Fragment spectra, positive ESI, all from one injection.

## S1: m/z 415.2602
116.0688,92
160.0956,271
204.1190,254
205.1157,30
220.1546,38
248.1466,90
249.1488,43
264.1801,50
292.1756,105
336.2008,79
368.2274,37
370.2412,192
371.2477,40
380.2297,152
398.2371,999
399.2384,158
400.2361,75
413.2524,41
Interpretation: Ion formula probably C17H39N2O9+. Another ion of the same compound would help confirm this. tR 2.4 min.
Assigned peaks: 398.2371 C17H36NO9+ loss of NH3; 380.2297 C17H34NO8+ loss of H2O + NH3; 370.2412 C16H36NO8+ loss of CH3NO; 336.2008 C15H30NO7+ loss of C2H9NO2; 264.1801 C12H26NO5+ loss of C5H13NO4; 160.0956 C7H14NO3+; 116.0688 C5H10NO2+

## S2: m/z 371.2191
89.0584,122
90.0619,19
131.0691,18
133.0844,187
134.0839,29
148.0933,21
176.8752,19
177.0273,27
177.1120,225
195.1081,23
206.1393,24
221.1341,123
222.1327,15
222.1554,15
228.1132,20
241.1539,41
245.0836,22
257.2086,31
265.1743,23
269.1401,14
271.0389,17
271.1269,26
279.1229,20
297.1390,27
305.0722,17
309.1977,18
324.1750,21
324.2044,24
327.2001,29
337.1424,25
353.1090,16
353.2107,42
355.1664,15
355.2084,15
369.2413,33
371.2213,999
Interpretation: Ion formula probably C21H32NaO4+. Another ion of the same compound would help confirm this. tR 2.4 min.
Assigned peaks: 371.2213 C21H32NaO4+ (precursor); 353.2107 C21H30NaO3+ loss of H2O; 271.1269 C15H20NaO3+ loss of C6H12O; 265.1743 C14H26NaO3+ loss of C7H6O; 257.2086 C15H29O3+ loss of C6H3NaO; 241.1539 C15H22NaO+ loss of C6H10O3; 131.0691 C6H11O3+

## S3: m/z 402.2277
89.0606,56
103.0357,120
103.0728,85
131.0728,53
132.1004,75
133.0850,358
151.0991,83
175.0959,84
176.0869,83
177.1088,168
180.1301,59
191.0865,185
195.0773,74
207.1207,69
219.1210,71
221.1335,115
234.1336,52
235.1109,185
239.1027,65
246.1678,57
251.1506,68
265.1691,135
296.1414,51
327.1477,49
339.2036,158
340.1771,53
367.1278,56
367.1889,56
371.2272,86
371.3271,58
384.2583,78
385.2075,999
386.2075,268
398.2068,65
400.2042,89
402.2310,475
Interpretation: Ion formula probably C23H32NO5+. The call may need more than this one scan. tR 2.4 min.

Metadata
Organism or sample type: Homo sapiens
Acquired on: maXis
Preparation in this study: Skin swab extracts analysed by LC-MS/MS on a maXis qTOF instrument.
Material: skin swab extract
Dataset: skin swabs
